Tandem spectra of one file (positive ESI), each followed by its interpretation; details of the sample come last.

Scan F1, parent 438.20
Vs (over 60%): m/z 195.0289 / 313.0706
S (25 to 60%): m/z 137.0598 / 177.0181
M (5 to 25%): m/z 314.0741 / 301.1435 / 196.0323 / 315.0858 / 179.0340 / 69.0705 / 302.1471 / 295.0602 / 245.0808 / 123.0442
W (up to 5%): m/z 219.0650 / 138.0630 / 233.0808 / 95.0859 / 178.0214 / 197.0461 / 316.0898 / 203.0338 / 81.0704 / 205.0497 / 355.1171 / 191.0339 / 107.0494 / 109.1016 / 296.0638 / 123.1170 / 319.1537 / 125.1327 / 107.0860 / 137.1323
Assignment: Best ion formula, uncertain: C26H29O6+. What was isolated is the M+1 isotope of that ion. (p = 0.73). Retention time: 403 s.

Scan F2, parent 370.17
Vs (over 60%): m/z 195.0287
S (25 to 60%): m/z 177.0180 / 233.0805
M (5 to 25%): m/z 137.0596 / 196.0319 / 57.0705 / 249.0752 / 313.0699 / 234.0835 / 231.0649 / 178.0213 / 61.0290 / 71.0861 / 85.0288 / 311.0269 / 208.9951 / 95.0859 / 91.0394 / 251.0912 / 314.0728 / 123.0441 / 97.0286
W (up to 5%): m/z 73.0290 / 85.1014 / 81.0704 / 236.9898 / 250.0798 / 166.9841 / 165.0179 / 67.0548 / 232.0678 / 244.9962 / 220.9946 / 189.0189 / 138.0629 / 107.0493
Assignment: Probably not a sample metabolite as such: calcium adduct ion, CaC14H34O6S+. (p = 0.50). Retention time: 405 s.

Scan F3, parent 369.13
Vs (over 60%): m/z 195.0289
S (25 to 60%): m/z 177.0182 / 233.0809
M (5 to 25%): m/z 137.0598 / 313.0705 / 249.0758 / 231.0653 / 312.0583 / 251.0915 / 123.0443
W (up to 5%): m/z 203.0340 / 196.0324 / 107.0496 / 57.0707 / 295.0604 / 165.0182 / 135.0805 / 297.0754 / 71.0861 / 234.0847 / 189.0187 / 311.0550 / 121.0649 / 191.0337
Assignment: Small ions: 123.0443 C7H7O2+. Retention time: 405 s.

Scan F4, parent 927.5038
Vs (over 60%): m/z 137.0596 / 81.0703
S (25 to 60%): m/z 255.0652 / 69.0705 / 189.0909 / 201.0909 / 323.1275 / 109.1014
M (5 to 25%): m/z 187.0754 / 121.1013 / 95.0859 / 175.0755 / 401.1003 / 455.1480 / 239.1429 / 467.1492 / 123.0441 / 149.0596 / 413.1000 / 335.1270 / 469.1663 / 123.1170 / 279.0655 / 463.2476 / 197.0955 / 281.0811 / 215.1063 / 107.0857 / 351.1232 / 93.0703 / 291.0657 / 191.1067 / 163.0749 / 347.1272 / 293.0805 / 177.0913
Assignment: Small ions: 123.1170 C9H15+, 123.0441 C7H7O2+, 109.1014 C8H13+, 107.0857 C8H11+, 95.0859 C7H11+, 93.0703 C7H9+, 81.0703 C6H9+, 69.0705 C5H9+. Retention time: 406 s.

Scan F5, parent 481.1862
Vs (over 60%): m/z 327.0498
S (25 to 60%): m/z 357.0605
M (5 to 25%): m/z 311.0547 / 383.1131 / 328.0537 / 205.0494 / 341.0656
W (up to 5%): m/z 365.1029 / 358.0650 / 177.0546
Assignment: No confident match or formula. Retention time: 406 s.

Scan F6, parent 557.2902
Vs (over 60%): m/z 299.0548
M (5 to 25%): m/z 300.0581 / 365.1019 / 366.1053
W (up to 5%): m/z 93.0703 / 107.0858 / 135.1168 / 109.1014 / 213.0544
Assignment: No annotation. Retention time: 407 s.

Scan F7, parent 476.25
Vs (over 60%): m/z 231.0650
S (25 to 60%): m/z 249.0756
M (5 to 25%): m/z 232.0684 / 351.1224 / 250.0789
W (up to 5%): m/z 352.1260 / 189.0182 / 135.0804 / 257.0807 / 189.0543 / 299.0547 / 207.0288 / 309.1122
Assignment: Best ion formula, uncertain: C30H35O5+. What was isolated is the M+1 isotope of that ion. (p = 0.74). Retention time: 408 s.

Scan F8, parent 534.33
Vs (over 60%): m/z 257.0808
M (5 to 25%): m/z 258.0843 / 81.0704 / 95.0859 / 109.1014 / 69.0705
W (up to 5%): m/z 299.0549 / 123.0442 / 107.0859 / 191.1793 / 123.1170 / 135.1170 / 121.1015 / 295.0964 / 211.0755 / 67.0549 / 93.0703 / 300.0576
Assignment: Small ions: 109.1014 C8H13+, 95.0859 C7H11+, 81.0704 C6H9+, 69.0705 C5H9+. Retention time: 410 s.

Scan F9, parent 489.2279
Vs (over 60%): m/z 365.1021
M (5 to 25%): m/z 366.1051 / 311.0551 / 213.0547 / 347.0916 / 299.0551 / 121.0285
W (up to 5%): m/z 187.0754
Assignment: Unknown. Retention time: 410 s.

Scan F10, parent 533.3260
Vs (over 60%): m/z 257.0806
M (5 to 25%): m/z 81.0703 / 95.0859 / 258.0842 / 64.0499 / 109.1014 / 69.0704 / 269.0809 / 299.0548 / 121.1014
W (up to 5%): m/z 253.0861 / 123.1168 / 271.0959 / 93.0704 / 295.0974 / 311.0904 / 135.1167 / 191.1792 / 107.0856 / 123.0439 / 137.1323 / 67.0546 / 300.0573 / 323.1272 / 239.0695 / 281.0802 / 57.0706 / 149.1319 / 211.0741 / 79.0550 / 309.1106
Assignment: Small ions: 109.1014 C8H13+, 95.0859 C7H11+, 81.0703 C6H9+, 69.0704 C5H9+. Retention time: 413 s.

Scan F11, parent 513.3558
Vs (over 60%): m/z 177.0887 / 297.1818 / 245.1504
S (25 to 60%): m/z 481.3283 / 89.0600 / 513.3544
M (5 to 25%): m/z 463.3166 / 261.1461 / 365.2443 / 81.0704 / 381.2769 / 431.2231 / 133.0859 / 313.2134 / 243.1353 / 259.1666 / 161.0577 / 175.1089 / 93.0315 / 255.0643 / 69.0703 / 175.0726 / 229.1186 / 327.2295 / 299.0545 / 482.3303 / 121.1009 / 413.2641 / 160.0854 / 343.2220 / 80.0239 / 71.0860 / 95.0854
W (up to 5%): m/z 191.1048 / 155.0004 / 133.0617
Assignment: Small ions: 133.0859 C6H13O3+, 95.0854 C7H11+, 89.0600 C4H9O2+, 81.0704 C6H9+, 80.0239 C3H2N3+, 71.0860 C5H11+, 69.0703 C5H9+. Retention time: 414 s.

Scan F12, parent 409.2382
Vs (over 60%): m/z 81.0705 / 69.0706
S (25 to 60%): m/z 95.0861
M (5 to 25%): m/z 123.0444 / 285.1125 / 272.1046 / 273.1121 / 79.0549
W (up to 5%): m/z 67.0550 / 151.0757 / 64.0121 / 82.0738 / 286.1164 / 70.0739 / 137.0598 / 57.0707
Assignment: Small ions: 123.0444 C7H7O2+, 95.0861 C7H11+, 81.0705 C6H9+. Retention time: 415 s.

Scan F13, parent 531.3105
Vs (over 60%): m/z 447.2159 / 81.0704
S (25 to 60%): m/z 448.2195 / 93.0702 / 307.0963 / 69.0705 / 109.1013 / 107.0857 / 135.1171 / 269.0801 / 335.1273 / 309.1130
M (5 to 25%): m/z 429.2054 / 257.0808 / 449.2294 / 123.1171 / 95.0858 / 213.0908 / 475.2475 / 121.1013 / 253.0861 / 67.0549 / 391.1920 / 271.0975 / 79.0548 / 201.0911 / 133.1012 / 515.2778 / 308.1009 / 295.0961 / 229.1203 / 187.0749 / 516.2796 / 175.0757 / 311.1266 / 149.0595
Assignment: Small ions: 135.1171 C10H15+, 133.1012 C10H13+, 123.1171 C9H15+, 109.1013 C8H13+, 107.0857 C8H11+, 95.0858 C7H11+, 93.0702 C7H9+, 81.0704 C6H9+, 79.0548 C6H7+, 69.0705 C5H9+. Retention time: 417 s.

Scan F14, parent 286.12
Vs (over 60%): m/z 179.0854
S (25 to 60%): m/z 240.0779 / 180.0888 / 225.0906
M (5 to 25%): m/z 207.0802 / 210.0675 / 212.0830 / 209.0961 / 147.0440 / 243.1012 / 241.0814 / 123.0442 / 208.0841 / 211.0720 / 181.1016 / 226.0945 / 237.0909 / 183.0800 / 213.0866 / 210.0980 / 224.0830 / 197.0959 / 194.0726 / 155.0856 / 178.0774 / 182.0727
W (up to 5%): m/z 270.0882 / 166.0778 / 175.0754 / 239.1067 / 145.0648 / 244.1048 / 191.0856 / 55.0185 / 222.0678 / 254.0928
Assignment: Small ions: 155.0856 C12H11+, 123.0442 C7H7O2+. Retention time: 417 s.

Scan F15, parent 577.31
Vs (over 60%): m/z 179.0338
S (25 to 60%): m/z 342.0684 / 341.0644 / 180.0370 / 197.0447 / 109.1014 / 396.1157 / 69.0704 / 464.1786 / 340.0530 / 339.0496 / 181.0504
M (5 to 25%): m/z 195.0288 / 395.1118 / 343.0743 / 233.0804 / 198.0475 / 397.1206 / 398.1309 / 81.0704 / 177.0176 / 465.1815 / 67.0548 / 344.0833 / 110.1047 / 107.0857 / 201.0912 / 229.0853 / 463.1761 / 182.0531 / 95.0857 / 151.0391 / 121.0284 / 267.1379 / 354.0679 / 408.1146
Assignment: Small ions: 109.1014 C8H13+, 107.0857 C8H11+, 95.0857 C7H11+, 81.0704 C6H9+, 69.0704 C5H9+, 67.0548 C5H7+. Retention time: 418 s.

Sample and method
Source: Euphorbiaceae
MS platform: Q-Exactive Plus
Preparation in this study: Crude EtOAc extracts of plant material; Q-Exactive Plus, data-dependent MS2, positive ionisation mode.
Setting: New Caledonia
Extract: ethyl acetate
Material: plant crude extract
Method: Q-Exactive Plus, ddMS2, positive mode
Project: New Caledonian Euphorbiaceae part1
Accession: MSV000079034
